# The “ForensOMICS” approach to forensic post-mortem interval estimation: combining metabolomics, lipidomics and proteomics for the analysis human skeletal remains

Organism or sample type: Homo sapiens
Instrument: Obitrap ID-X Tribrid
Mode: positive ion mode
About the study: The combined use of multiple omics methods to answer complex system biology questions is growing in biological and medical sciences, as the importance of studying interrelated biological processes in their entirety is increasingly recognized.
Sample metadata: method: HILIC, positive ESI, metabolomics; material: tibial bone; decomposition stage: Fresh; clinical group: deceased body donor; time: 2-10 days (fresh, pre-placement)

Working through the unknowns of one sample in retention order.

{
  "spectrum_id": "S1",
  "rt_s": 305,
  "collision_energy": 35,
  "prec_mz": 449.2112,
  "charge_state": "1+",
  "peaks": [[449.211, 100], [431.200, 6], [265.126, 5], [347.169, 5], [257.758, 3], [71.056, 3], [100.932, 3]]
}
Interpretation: Best ion formula, uncertain: C18H30N6NaO6+. Another ion of the same compound would help confirm this. Estimated probability 0.73.
Assigned peaks: 265.126 C10H18N4NaO3+ loss of C8H12N2O3; 431.200 C18H28N6NaO5+ loss of H2O; 449.211 C18H30N6NaO6+ precursor

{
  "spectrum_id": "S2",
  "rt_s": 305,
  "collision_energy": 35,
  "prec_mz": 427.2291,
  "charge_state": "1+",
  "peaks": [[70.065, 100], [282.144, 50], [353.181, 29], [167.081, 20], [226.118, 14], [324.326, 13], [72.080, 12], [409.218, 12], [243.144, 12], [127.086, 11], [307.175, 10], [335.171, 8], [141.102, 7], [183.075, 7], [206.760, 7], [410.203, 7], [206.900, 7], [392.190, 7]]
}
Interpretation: Likely formula C18H30N6O6 ([M+H]+, ion C18H31N6O6+). Estimated probability 0.73.
Ranked candidates for C18H30N6O6 [M+H]+: CC(NC(=O)C1CCCN1C(=O)C1CCCN1C(=O)C(N)CO)C(=O)NCC(N)=O (in silico) (0.06); CC(=O)NC(C)C(=O)NC(C)C(=O)N1CCCC1C(=O)NC(C)C(=O)NCC(N)=O (in silico) (0.05); something else (0.89)
Assigned peaks: 70.065 C4H8N+; 72.080 C4H10N+; 127.086 C6H11N2O+; 141.102 C7H13N2O+; 167.081 C8H11N2O2+; 183.075 C8H11N2O3+; 226.118 C10H16N3O3+; 243.144 C10H19N4O3+ loss of C8H12N2O3; 282.144 C13H20N3O4+ loss of C5H11N3O2; 307.175 C15H23N4O3+ loss of C3H8N2O3; 335.171 C16H23N4O4+ loss of C2H8N2O2; 392.190 C18H26N5O5+ loss of H2O + NH3; 409.218 C18H29N6O5+ loss of H2O

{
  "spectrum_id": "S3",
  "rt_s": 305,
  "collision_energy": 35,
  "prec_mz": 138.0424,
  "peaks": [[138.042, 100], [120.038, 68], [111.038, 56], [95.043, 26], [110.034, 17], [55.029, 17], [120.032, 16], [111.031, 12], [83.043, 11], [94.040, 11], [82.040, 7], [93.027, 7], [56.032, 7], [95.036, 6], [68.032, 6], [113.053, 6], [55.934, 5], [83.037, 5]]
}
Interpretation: No confident formula. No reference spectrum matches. The spectrum may be mixed.

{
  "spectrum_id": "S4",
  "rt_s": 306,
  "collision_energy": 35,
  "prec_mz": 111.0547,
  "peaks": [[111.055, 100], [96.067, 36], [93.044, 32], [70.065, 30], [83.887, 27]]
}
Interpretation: Best ion formula, uncertain: C5H7N2O+. The spectrum may be mixed.

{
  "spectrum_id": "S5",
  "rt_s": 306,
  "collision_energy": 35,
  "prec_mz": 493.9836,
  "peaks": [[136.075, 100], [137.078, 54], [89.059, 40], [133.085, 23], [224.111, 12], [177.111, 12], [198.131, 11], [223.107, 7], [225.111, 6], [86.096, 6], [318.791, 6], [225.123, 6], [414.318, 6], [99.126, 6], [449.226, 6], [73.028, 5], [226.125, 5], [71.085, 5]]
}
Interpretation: No confident formula. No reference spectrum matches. The spectrum may be mixed.

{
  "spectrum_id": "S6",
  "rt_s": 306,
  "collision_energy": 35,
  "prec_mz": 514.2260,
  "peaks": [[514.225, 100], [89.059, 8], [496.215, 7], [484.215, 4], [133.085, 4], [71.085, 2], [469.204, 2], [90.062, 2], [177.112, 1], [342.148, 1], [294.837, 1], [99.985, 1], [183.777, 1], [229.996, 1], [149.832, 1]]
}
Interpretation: Best ion formula, uncertain: C23H33N5NaO7+. Estimated probability 0.61.
Assigned peaks: 71.085 C5H11+; 89.059 C4H9O2+; 133.085 C6H13O3+; 469.204 C22H30N4NaO6+ loss of CH3NO; 484.215 C22H31N5NaO6+ loss of CH2O; 496.215 C23H31N5NaO6+ loss of H2O; 514.225 C23H33N5NaO7+ precursor

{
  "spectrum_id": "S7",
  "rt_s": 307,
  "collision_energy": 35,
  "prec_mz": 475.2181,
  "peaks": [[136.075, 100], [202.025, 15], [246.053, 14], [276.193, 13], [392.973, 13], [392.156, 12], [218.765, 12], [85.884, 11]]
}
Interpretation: Best ion formula, uncertain: C23H31N4O7+. This scan alone may not settle the call. Estimated probability 0.77.
Assigned peaks: 136.075 C8H10NO+; 276.193 C15H24N4O+•; 392.156 C19H24N2O7+•

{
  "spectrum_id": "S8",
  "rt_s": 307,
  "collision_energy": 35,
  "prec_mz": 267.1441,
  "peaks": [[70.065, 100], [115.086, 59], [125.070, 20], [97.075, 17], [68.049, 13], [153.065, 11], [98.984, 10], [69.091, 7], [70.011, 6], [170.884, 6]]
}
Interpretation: Likely formula C12H18N4O3 ([M+H]+, ion C12H19N4O3+). Estimated probability 0.89.
Assigned peaks: 68.049 C4H6N+ loss of C8H13N3O3; 70.065 C4H8N+ loss of C8H11N3O3; 97.075 C5H9N2+ loss of C7H10N2O3; 115.086 C5H11N2O+ loss of C7H8N2O2; 125.070 C6H9N2O+ loss of C6H10N2O2; 153.065 C7H9N2O2+ loss of C5H10N2O

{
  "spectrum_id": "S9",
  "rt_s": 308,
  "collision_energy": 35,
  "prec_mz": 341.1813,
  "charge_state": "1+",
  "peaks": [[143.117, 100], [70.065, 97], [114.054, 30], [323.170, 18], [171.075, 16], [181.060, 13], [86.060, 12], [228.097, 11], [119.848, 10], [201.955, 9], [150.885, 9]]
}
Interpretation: Best ion formula, uncertain: C15H25N4O5+. Estimated probability 0.68.
Assigned peaks: 70.065 C4H8N+; 86.060 C4H8NO+; 114.054 C5H8NO2+; 143.117 C7H15N2O+ loss of C8H10N2O4; 171.075 C7H11N2O3+ loss of C8H14N2O2; 181.060 C8H9N2O3+ loss of C7H16N2O2; 228.097 C9H14N3O4+ loss of C6H11NO; 323.170 C15H23N4O4+ loss of H2O

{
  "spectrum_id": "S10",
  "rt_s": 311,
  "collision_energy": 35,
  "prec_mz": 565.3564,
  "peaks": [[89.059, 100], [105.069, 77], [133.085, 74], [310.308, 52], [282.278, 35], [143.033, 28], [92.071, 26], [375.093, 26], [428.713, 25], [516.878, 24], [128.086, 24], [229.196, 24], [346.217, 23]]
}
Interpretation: No confident formula. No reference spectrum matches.

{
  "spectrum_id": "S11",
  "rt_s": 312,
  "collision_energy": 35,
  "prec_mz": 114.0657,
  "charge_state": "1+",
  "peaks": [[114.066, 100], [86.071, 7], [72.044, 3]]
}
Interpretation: The ion is C4H8N3O+. May be an in-source fragment. Estimated probability 1.00.
Assigned peaks: 72.044 C3H6NO+ loss of CH2N2; 86.071 C3H8N3+ loss of CO; 114.066 C4H8N3O+ precursor

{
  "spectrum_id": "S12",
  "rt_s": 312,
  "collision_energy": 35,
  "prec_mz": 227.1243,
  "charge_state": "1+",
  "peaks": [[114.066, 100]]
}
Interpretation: The ion is C8H15N6O2+. Estimated probability 0.99.
Assigned peaks: 114.066 C4H8N3O+ loss of C4H7N3O

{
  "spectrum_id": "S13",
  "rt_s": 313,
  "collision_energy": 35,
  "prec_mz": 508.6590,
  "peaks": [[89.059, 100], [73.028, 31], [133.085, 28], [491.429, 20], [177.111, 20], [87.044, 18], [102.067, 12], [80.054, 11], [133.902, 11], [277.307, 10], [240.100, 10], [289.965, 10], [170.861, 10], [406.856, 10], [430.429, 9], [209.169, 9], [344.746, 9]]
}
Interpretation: No confident formula. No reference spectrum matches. The spectrum may be mixed.

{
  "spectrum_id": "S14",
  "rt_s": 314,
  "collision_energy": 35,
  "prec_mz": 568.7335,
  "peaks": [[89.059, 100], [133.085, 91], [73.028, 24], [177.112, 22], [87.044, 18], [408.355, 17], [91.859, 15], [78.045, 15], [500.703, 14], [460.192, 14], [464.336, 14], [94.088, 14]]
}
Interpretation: No confident formula. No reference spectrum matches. The spectrum may be mixed.

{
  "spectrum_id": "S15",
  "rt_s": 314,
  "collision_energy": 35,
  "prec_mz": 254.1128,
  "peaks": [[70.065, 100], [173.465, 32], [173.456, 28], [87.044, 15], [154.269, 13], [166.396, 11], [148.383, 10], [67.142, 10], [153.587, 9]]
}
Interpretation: Likely formula C11H15N3O4 ([M+H]+, ion C11H16N3O4+). Estimated probability 0.78.
Assigned peaks: 70.065 C4H8N+ loss of C7H8N2O4; 87.044 C4H7O2+ loss of C7H9N3O2

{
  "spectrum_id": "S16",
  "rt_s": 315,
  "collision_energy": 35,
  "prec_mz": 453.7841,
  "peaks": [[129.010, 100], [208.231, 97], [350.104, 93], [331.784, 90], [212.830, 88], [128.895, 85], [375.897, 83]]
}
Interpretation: Reads as inorganic or metal-containing ion. This scan alone may not settle the call. Estimated probability 0.78.

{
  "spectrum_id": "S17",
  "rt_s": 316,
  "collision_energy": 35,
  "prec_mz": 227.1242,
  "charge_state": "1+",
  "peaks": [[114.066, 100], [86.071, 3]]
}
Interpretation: The ion is C8H15N6O2+. Estimated probability 0.99.
Assigned peaks: 114.066 C4H8N3O+ loss of C4H7N3O

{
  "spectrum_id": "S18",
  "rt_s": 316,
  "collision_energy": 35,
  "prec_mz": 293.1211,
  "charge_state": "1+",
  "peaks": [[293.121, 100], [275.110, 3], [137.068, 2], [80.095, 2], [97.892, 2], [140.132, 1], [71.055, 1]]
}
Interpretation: Best ion formula, uncertain: C11H18N4NaO4+. This scan alone may not settle the call.

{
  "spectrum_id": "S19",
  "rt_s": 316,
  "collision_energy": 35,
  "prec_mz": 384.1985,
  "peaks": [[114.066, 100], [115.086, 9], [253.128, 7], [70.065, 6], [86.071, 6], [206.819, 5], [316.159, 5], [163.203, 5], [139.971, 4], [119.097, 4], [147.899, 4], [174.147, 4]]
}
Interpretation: No confident formula. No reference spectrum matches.

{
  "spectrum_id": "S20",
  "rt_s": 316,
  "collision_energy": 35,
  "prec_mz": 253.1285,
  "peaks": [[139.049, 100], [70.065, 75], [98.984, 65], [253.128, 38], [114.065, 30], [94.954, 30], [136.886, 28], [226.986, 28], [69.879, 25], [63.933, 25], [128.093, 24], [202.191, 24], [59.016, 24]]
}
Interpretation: Best ion formula, uncertain: C11H17N4O3+. This scan alone may not settle the call.

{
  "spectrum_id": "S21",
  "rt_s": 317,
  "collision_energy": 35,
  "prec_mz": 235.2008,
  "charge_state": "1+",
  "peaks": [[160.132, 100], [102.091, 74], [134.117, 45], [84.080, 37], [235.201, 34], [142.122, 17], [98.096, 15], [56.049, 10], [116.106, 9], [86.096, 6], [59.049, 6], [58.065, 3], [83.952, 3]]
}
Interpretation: [M+H]+ of C11H26N2O3; best candidate, uncertain: 1-[2-[bis(2-hydroxypropyl)amino]ethylamino]propan-2-ol, CC(O)CNCCN(CC(C)O)CC(C)O. Estimated probability 0.60.
Ranked candidates for C11H26N2O3 [M+H]+: 1-[2-[bis(2-hydroxypropyl)amino]ethylamino]propan-2-ol, CC(O)CNCCN(CC(C)O)CC(C)O (0.60); something else (0.40)
Assigned peaks: 56.049 C3H6N+ loss of C8H21NO3; 59.049 C3H7O+ loss of C8H20N2O2; 84.080 C5H10N+ loss of C6H17NO3; 86.096 C5H12N+ loss of C6H15NO3; 98.096 C6H12N+ loss of C5H15NO3; 102.091 C5H12NO+ loss of C6H15NO2; 116.106 C6H14NO+ loss of C5H13NO2; 134.117 C6H16NO2+ loss of C5H11NO; 142.122 C8H16NO+ loss of C3H11NO2; 160.132 C8H18NO2+ loss of C3H9NO; 235.201 C11H27N2O3+ precursor

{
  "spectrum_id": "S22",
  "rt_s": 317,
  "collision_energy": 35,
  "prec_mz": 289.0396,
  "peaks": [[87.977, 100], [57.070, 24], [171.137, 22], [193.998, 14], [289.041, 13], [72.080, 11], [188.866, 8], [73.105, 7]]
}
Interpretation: No confident formula. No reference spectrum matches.

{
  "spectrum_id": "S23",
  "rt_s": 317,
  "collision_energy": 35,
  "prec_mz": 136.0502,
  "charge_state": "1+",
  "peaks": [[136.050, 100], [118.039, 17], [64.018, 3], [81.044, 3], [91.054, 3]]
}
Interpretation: Likely formula C6H5N3O ([M+H]+, ion C6H6N3O+). Estimated probability 0.71.
Ranked candidates for C6H5N3O [M+H]+: 7H-[1,2]oxazolo[3,4-b]pyridin-3-imine, N=c1onc2[nH]cccc1-2 (0.14); 1H-Imidazo[4,5-c]pyridin-4-ol, O=c1[nH]ccc2[nH]cnc12 (0.10); 4H-[1,2]oxazolo[4,3-b]pyridin-7-imine, N=c1cc[nH]c2conc12 (0.10); 3H-Imidazo[4,5-b]pyridine, 4-oxide, On1cccc2ncnc1-2 (0.05); something else (0.61)
Assigned peaks: 64.018 C4H2N+ loss of C2H4N2O; 81.044 C4H5N2+ loss of C2HNO; 118.039 C6H4N3+ loss of H2O; 136.050 C6H6N3O+ precursor

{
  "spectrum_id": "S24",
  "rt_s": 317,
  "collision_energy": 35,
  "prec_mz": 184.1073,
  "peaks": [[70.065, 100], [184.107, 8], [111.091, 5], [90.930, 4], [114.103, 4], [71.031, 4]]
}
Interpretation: Likely formula C8H13N3O2 ([M+H]+, ion C8H14N3O2+). Estimated probability 0.74.
Assigned peaks: 70.065 C4H8N+ loss of C4H6N2O2; 111.091 C6H11N2+ loss of C2H3NO2; 184.107 C8H14N3O2+ precursor

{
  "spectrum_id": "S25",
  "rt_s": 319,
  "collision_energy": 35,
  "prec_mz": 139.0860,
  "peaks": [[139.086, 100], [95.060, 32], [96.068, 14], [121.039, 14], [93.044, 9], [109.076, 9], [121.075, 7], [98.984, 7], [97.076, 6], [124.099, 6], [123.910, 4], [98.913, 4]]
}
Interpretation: Likely formula C7H10N2O ([M+H]+, ion C7H11N2O+). Estimated probability 0.86.
Assigned peaks: 93.044 C5H5N2+ loss of C2H6O; 95.060 C5H7N2+ loss of C2H4O; 97.076 C5H9N2+ loss of C2H2O; 109.076 C6H9N2+ loss of CH2O; 121.075 C7H9N2+ loss of H2O; 139.086 C7H11N2O+ precursor
